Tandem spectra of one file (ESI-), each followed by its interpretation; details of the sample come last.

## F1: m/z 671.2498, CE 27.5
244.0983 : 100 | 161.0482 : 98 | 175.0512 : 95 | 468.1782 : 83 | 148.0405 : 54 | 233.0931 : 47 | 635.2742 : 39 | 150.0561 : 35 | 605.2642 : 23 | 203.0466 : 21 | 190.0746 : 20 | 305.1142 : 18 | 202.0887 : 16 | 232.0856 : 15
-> Precursor loses HCl to 635.2742. Formula: undetermined. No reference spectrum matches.

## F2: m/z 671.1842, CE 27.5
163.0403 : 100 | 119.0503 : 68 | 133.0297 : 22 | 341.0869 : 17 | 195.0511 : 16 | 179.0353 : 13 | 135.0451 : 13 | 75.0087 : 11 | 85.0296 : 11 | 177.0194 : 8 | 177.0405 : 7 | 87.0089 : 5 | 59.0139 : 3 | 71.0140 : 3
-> Tentative formulas, best first: C29H35O18-, score 0.62. If right, neutral C29H36O18, [M-H]-. Under C29H35O18-: main product ions: 341.0869 C15H17O9-, 195.0511 C6H11O7-, 179.0353 C9H7O4-, 177.0405 C6H9O6-, 177.0194 C9H5O4-, 163.0403 C9H7O3-, 135.0451 C8H7O2-, 133.0297 C8H5O2-, 119.0503 C8H7O-, 87.0089 C3H3O3-, 85.0296 C4H5O2-, 75.0087 C2H3O3-. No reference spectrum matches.

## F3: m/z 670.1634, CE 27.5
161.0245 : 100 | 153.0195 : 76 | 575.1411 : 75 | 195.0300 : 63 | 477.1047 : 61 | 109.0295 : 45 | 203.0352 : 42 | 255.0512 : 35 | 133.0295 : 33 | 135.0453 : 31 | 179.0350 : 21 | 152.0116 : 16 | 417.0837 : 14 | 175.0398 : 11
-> Tentative formulas, best first: C28H32NO18-, score 0.79. If right, neutral C28H33NO18, [M-H]-. Under C28H32NO18-: peaks explained: 575.1411 C27H27O14-, 477.1047 C22H21O12-, 417.0837 C20H17O10-, 255.0512 C11H11O7-, 203.0352 C11H7O4-, 195.0300 C9H7O5-, 179.0350 C9H7O4-, 175.0398 C10H7O3-, 161.0245 C9H5O3-, 153.0195 C7H5O4-, 135.0453 C8H7O2-, 133.0295 C8H5O2-, 109.0295 C6H5O2-. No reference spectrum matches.

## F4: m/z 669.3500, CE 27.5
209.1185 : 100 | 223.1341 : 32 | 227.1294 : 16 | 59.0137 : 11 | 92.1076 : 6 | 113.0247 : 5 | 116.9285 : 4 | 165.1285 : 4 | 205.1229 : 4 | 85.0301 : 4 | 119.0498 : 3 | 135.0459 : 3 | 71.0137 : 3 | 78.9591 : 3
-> Tentative composition C34H53O13-. Estimated probability 0.56.
Peak formulas, by exact mass: 227.1294 C12H19O4- | 223.1341 C13H19O3- | 209.1185 C12H17O3- | 165.1285 C11H17O- | 113.0247 C5H5O3- | 59.0137 C2H3O2-

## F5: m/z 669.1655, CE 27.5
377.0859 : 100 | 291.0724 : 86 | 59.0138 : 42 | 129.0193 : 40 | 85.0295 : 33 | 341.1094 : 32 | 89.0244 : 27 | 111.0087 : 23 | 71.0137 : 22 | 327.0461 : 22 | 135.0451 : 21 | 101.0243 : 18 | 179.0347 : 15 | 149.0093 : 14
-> By mass alone: 129.0193 C5H5O4-, 111.0087 C5H3O3-, 101.0243 C4H5O3-, 89.0244 C3H5O3-, 85.0295 C4H5O2-, 71.0137 C3H3O2-, 59.0138 C2H3O2-. Often a marker: 89.0244 (lactate); isomers are possible. Tentative formulas, best first: C33H33O13S-, score 0.14. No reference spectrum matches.

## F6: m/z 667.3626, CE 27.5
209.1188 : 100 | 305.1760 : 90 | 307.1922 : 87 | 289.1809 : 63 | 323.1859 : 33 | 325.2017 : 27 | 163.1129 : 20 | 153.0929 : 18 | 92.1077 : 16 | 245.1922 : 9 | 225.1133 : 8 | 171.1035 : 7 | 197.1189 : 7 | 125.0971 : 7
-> By mass alone: 163.1129 C11H15O-, 125.0971 C8H13O-. Formula: undetermined. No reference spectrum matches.

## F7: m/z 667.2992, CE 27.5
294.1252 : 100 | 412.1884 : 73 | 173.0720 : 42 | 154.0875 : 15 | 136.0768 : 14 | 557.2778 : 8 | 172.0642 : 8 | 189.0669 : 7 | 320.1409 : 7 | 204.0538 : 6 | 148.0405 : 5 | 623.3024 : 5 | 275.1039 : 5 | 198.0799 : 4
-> By mass alone: 154.0875 C8H12NO2-, 136.0768 C8H10NO-. Formula: undetermined. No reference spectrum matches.

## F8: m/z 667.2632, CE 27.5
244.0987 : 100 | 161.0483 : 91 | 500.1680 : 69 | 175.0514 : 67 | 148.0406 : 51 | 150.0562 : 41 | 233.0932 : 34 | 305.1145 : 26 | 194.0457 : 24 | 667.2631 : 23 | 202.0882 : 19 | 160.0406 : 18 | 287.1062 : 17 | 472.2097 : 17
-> Formula: undetermined. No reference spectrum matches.

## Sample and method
Organism listed for the study: Alsophila spinulosa
Mass spectrometer: Q Exactive
Study: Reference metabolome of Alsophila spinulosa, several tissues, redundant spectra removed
